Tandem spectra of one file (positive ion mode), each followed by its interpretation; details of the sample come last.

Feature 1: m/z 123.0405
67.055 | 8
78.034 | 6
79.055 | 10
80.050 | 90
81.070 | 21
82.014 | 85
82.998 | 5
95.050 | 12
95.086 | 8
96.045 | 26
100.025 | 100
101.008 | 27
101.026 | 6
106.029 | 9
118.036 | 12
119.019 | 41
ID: Reads as magnesium adduct ion (MgC4H7N2O+). Confidence 0.75.

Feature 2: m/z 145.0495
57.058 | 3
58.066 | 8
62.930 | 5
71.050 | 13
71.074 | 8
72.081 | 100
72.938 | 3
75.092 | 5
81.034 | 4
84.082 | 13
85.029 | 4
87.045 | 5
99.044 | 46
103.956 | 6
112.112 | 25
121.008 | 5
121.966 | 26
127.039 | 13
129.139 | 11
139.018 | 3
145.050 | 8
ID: Precursor loses H2O to 127.039, CH2O2 to 99.044, C2H2O3 to 71.050. Low-mass fragments fit 99.044 C5H7O2+.

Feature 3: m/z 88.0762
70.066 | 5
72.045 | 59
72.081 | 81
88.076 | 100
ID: Low-mass fragments fit 72.081 C4H10N+, 70.066 C4H8N+.

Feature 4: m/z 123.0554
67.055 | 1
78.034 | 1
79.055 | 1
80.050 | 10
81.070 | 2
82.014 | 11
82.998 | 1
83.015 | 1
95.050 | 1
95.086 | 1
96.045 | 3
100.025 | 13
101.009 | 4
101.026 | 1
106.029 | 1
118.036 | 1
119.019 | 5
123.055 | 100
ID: [M+H]+ of C6H6N2O, probably Nicotinamide, NC(=O)c1cccnc1.

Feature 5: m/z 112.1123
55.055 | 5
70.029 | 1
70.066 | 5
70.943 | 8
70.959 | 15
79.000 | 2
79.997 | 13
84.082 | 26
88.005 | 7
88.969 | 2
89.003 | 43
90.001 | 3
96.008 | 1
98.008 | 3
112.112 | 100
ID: Composition C7H14N+; not identified further. This scan alone may not settle the call.

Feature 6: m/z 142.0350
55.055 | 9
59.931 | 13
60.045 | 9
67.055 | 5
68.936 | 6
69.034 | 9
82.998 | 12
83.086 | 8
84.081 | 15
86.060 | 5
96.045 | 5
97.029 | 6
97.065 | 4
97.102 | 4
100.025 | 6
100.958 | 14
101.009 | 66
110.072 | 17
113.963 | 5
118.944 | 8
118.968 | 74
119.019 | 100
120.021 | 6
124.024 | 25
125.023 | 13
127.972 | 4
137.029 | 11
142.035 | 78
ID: Precursor loses H2O to 124.024.

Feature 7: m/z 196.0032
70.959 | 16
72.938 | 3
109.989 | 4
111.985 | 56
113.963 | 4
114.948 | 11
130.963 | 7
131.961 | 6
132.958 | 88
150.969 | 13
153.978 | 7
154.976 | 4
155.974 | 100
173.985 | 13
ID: Reads as inorganic or metal-containing ion. Confidence 0.80.

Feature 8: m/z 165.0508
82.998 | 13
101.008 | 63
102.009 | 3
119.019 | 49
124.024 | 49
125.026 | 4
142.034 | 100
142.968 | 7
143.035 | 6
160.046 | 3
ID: Reads as magnesium adduct ion (MgC6H9N2O2+). Confidence 0.94.

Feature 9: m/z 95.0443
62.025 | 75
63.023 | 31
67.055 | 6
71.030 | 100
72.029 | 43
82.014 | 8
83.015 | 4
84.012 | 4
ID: No confident match or formula.

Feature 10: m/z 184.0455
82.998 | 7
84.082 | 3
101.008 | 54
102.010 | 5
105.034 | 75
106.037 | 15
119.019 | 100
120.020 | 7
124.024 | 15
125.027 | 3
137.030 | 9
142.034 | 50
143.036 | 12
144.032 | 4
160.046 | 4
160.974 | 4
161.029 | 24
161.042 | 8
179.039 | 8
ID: Precursor loses C2H2O to 142.034, C2H4O2 to 124.024.

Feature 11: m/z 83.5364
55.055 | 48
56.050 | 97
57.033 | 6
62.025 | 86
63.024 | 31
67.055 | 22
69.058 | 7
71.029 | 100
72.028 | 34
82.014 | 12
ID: No confident match or formula.

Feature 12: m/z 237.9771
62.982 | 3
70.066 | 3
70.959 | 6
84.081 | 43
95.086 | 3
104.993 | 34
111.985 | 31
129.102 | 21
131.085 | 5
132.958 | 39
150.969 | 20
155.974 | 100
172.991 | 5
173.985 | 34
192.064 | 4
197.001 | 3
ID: Not annotated.

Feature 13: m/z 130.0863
58.066 | 12 (C3H8N+ loss of C3H4O2)
72.081 | 19 (C4H10N+ loss of C2H2O2)
84.045 | 28 (C4H6NO+ loss of C2H6O)
84.081 | 100 (C5H10N+ loss of CH2O2)
85.085 | 6
112.112 | 80
113.115 | 21
130.087 | 29 (C6H12NO2+ precursor)
ID: [M+H]+ of C6H11NO2; best candidate, uncertain: Pipecolic acid, O=C(O)C1CCCCN1. Class: Carboxylic acids and derivatives. Confidence 0.60.
Possible structures for C6H11NO2 [M+H]+ (probability): Pipecolic acid, O=C(O)C1CCCCN1 (60%) | none of these (40%)

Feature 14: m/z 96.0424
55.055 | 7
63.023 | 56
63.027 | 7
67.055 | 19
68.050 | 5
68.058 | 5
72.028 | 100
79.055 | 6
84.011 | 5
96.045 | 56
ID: Unknown.

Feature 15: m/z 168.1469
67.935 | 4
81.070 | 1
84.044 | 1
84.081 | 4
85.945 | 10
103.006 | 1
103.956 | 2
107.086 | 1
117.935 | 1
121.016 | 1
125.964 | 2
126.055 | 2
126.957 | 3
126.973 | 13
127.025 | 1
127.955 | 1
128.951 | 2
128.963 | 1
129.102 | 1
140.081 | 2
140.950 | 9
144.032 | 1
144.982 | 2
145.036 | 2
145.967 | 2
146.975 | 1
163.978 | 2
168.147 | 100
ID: Composition C7H19N3Na+; not identified further. This ion alone may not settle the call.

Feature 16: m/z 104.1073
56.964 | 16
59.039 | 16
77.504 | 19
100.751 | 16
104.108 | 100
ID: Composition C5H14NO+; not identified further. This scan alone may not settle the call.

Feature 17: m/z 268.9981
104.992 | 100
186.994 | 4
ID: Reads as salt cluster ion (C6H9O6Na4+). Confidence 0.97.

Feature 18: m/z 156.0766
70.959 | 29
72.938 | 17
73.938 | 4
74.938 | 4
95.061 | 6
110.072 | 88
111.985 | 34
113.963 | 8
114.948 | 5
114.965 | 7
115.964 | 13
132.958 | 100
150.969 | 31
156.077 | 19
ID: Composition C6H10N3O2+; not identified further. This scan alone may not settle the call. Some main peaks are unassigned, so the spectrum may be mixed.

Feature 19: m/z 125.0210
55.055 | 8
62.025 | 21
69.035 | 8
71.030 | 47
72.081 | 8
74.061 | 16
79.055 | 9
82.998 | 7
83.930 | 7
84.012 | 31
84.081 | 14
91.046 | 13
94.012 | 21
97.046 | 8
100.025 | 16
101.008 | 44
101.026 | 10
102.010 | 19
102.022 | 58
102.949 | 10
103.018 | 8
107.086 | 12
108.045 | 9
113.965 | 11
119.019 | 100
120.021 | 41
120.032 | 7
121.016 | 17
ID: Unassigned.

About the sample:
Source given for the study: Rattus norvegicus
MS platform: Thermo Q Exactive HF-X Orbitrap
Run details: method: positive ion mode, reversed phase HSS T3; chromatography: Reversed phase; ACQUITY UPLC HSS T3 (100 x 2.1mm,1.8um); material: Rat H9C2 cell line
Study: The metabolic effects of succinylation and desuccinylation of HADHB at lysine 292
